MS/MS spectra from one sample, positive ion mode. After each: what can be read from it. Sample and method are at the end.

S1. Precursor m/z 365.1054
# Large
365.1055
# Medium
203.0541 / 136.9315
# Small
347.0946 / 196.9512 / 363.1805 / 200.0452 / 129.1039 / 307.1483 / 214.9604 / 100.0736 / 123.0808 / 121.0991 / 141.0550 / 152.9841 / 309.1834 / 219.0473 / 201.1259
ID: Neutral losses: H2O to 347.0946, C6H10O4 to 219.0473, C6H10O5 to 203.0541. By mass alone: 129.1039 C6H13N2O+. No confident formula. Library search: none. Elutes at 16 s.

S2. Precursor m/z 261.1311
# Large
261.1321 [C10H22NaO6+ (precursor)]
# Medium
259.1140 / 123.0801 / 109.0656 [C7H9O+]
# Small
145.0200 / 169.0863 [C9H13O3+] / 137.0976 [C9H13O+] / 84.9610
ID: Best ion formula, uncertain: C10H22NaO6+. This ion alone may not settle the call. Elutes at 61 s.

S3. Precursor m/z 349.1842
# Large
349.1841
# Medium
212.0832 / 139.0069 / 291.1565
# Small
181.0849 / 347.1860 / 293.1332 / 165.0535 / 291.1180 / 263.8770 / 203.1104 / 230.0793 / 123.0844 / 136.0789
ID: Tentatively Cc1ccc(C2CC(C(F)F)n3ncc(C(=O)NC(C)C)c3N2)cc1 (C18H22F2N4O, [M+H]+). Elutes at 191 s.

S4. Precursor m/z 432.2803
# Large
89.0602 [C4H9O2+ (*CCOCCO)] / 133.0852 [C6H13O3+ (*CCOCCOCCO)]
# Medium
177.1098 / 134.0894 / 173.0767 / 375.1731
ID: Likely Nonaethylene glycol, OCCOCCOCCOCCOCCOCCOCCOCCOCCO (C18H38O10, [M+NH4]+). Class: Organooxygen compounds. Elutes at 209 s.
Ranked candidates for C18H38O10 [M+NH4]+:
- Nonaethylene glycol, OCCOCCOCCOCCOCCOCCOCCOCCOCCO 0.85
- not listed 0.15

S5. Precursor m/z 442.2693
# Large
206.1176 [C12H16NO2+]
# Medium
442.2693 [C25H36N3O4+ (precursor)] / 207.1215 / 205.1330 [C12H17N2O+] / 277.1896 [C16H25N2O2+] / 276.2062 [C16H26N3O+] / 294.2186 / 220.1335 [C13H18NO2+]
# Small
425.2426 [C25H33N2O4+] / 107.0482 [C7H7O+] / 278.1941 / 72.0805 / 149.0578 / 223.1434 / 267.1645 / 426.2502 / 121.0626 / 210.0812 / 424.2543 / 172.9875 / 208.1239 / 201.1242 / 193.0827 / 197.0761 / 295.2231
ID: Likely formula C25H35N3O4 ([M+H]+, ion C25H36N3O4+). Class: Phenols. Elutes at 216 s.
Ranked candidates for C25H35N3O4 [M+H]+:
- NCCCCN(CCCNC(=O)CCc1ccc(O)cc1)C(=O)CCc1ccc(O)cc1 (in silico) 0.11
- O=C(CCc1ccc(O)cc1)NCCCCNCCCNC(=O)CCc1ccc(O)cc1 (in silico) 0.05
- not listed 0.84

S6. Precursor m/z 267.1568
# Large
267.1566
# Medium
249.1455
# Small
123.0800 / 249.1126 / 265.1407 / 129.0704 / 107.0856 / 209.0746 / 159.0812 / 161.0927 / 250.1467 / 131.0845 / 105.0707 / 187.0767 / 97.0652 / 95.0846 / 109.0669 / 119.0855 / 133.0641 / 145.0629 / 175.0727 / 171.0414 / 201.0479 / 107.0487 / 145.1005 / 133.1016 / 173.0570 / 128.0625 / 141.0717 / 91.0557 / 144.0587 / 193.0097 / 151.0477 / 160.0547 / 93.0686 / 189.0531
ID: Best ion formula, uncertain: C15H23O4+. This scan alone may not settle the call. Elutes at 228 s.

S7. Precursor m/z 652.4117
# Large
133.0857 [C6H13O3+ (*CCOCCOCCO)] / 329.1563 / 89.0590 [C4H9O2+ (*CCOCCO)] / 341.1540
# Medium
465.1309 / 635.3718 / 379.2163 / 337.1563 / 309.1849 [C21H25O2+] / 177.1129 [C8H17O4+ (*CCOCCOCCOCCO)] / 179.0662 / 325.1597 [C24H21O+] / 309.1299 / 367.2082 / 197.0779 / 404.2055 / 241.0394 / 343.1270 / 111.0053 / 351.1993 [C16H31O8+] / 636.3954 / 209.0797 / 353.1597 [C18H25O7+]
ID: Likely HO-PEG14-OH, OCCOCCOCCOCCOCCOCCOCCOCCOCCOCCOCCOCCOCCOCCO (C28H58O15, [M+NH4]+). This scan alone may not settle the call. Elutes at 239 s.
Ranked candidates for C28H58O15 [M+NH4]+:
- HO-PEG14-OH, OCCOCCOCCOCCOCCOCCOCCOCCOCCOCCOCCOCCOCCOCCO 0.73
- not listed 0.27

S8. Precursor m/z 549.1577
# Large
549.1549 [C24H30NaO13+ (precursor)]
# Medium
233.0786 / 267.1198 / 209.0780 / 337.1593 / 255.1221 / 123.0405 / 547.2619 / 307.1484
# Small
115.0758 [C6H11O2+] / 179.0665 / 245.0732 / 207.0979 [C10H16NaO3+] / 220.0327 / 275.0829 / 343.1838 / 365.0840 / 267.0900 / 279.1216 / 325.1192 / 341.1571 / 295.1566 / 289.1417 / 311.1376 / 219.0578 / 277.1444 [C16H21O4+] / 337.1293 / 295.1108 / 333.2065 / 157.0193 / 152.0829 / 175.0283
ID: [M+Na]+ of C24H30O13; a weak lead is COc1cc(C(=O)OCC2OC(Oc3cc(OC)c(OC)c(OC)c3)C(O)C(O)C2O)cc(OC)c1O or something close to it. Class: Tannins. This ion alone may not settle the call. Elutes at 255 s.

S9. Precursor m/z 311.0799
# Large
156.0760 [C6H10N3O2+ (*Nc1cc(OC)nc(OC)n1)] / 156.0106 [C6H6NO2S+ (*S(=O)(=O)c1ccc(N)cc1)] / 108.0437 [C6H6NO+]
# Medium
311.0797 [C12H15N4O4S+ (precursor)] / 92.0492 [C6H6N+ (*c1ccc(N)cc1)] / 245.1023 [C12H13N4O2+] / 154.0605 [C6H8N3O2+ (*Nc1cc(OC)nc(OC)n1)] / 218.0222 [C6H8N3O4S+ (*S(=O)(=O)Nc1cc(OC)nc(OC)n1)] / 173.0574 [C6H9N2O4+]
# Small
155.0672 / 157.0787 / 230.0788 / 127.0496 / 141.0525 / 109.0470 / 157.0133 / 157.0471 / 125.0578 / 93.0541 / 110.0593 / 124.0502 / 65.0389 / 246.1068
ID: Likely Sulfadimethoxine, COc1cc(NS(=O)(=O)c2ccc(N)cc2)nc(OC)n1 (C12H14N4O4S, [M+H]+). Class: Benzene and substituted derivatives. Elutes at 259 s.
Ranked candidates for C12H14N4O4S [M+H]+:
- Sulfadimethoxine, COc1cc(NS(=O)(=O)c2ccc(N)cc2)nc(OC)n1 0.79
- sulphamoprine, COc1cc(OC)nc(NS(=O)(=O)c2ccc(N)cc2)n1 0.09
- Sulfadoxine, COc1ncnc(NS(=O)(=O)c2ccc(N)cc2)c1OC 0.05
- not listed 0.07

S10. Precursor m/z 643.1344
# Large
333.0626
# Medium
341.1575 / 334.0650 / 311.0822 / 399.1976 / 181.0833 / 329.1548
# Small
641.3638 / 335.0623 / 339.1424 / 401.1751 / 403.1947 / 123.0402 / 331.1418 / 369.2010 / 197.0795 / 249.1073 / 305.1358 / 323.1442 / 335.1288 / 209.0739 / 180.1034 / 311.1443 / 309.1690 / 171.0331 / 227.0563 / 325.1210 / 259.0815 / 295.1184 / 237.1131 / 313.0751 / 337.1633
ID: Best ion formula, uncertain: C24H28N8NaO8S2+. This scan alone may not settle the call. Elutes at 262 s.

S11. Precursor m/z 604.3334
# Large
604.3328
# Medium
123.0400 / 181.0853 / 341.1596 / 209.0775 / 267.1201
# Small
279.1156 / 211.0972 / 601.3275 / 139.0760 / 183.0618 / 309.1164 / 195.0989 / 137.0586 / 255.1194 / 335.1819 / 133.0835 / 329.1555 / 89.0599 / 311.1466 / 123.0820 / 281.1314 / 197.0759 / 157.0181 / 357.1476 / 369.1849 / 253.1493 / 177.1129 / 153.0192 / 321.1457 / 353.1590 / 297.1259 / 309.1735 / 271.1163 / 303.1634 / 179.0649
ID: By mass alone: 89.0599 C4H9O2+. Commonly read as 89.0599 (polyethylene glycol unit), though other structures fit. No confident formula. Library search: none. Elutes at 276 s.

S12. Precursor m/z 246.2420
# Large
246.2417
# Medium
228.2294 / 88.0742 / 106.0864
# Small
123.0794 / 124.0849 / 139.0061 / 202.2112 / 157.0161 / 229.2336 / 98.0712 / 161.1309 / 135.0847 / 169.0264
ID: Ion formula C14H32NO2+; adduct and structure open. This scan alone may not settle the call. Elutes at 303 s.

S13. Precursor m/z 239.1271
# Large
105.0336 [C7H5O+]
# Medium
163.0760 [C10H11O2+] / 123.0818 / 77.0383 [C6H5+]
# Small
121.1019 [C9H13+] / 105.0680 / 157.0142 / 119.0871 [C9H11+] / 95.0499 [C6H7O+] / 97.0681 / 137.0970 [C9H13O+] / 93.0683 [C7H9+] / 111.0807 [C7H11O+] / 139.0067 / 107.0841 [C8H11+] / 237.1073 / 106.0375 / 159.1139 / 91.0549 / 67.0547 / 163.1140 / 153.0217 / 161.0914 / 121.0621 / 133.0999 / 179.1060 / 145.0961 / 165.0220 / 143.0014 / 133.0688
ID: Likely formula C13H18O4 ([M+H]+, ion C13H19O4+). Elutes at 306 s.

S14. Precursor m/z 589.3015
# Large
464.2178 / 465.2242 [C28H33O6+]
# Medium
589.3027 / 466.2309 [C26H32N3O5+] / 348.2072 [C22H26N3O+] / 406.2144 / 421.2390 / 392.1978 / 405.2063 / 343.1668 / 467.2336 / 346.1914 [C22H24N3O+]
# Small
299.1403 / 447.2208 / 181.0845 / 123.0414 / 197.0787 / 333.1833 / 587.2953 / 255.1197 / 137.0563 / 422.2396 / 139.0740 / 349.2104 / 209.0787 / 407.2122 / 301.1566 / 325.1599 / 311.1439 / 393.2069 / 327.1767 / 347.1939 / 179.0659 / 195.0995 / 448.2172 / 157.0166
ID: Likely formula C33H40N4O6 ([M+H]+, ion C33H41N4O6+). Class: Tetrapyrroles and derivatives. Elutes at 308 s.
Ranked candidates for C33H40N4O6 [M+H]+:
- CC=C1C(=CC2=NC(=Cc3[nH]c(CC4NC(=O)C(CC)=C4C)c(C)c3CCC(=O)O)C(CCC(=O)O)=C2C)NC(=O)C1C (in silico) 0.13
- not listed 0.87

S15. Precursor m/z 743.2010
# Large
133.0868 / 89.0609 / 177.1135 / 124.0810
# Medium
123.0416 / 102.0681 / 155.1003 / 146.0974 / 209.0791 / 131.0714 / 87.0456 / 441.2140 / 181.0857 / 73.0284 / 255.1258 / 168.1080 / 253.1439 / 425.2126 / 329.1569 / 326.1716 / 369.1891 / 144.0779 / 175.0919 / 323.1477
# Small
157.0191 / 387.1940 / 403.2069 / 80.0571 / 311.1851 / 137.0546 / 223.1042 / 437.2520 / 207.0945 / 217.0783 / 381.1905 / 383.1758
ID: By mass alone: 89.0609 C4H9O2+, 87.0456 C4H7O2+, 73.0284 C3H5O2+. Commonly read as 89.0609 (polyethylene glycol unit), though other structures fit. No confident formula. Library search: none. Elutes at 321 s.

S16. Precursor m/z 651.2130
# Large
337.1001
# Medium
209.0771 / 197.0753 / 123.0402 / 338.1070 / 123.0783 / 195.0968 / 339.1365 / 97.0630 [C4H10NaO+] / 223.0892 / 179.1039 [C9H16NaO2+] / 337.1572 / 137.0556 / 211.0935 [C9H16NaO4+] / 293.1339 / 349.1932 / 183.0592 / 139.0039 / 181.0838 / 291.1532 / 649.3259 / 237.1037 / 253.0996 / 269.1325 / 169.0850
# Small
381.1868 / 113.0585 / 151.0740 / 144.0762 / 179.0612 / 157.0139 [C6H5O5+] / 193.0797 / 239.1221 / 255.1183 / 109.0991 / 101.0567
ID: Best ion formula, uncertain: C36H36NaO10+. This scan alone may not settle the call. Elutes at 389 s.

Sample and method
Sample origin: Homo sapiens
Acquired on: maXis
Extract: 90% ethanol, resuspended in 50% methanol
Material: feces (swab extract)
Method: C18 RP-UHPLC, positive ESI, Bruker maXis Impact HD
Title: feeding study
Repository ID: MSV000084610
